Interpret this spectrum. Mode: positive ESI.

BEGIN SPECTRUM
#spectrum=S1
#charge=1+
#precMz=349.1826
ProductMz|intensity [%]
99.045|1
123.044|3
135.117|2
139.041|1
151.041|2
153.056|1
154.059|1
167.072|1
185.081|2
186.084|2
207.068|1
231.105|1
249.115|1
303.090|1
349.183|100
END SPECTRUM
The ion is C14H30NaO8+. This ion alone may not settle the call. RT = 1.8 min

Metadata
Sample origin: Homo sapiens
MS platform: Q Exactive
Preparation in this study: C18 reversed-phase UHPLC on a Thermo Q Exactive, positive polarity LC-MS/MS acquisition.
Material: feces
Method: C18 RP-UHPLC, positive mode, Q Exactive
Data set: ONR HumanStudy
Tags: Sleep
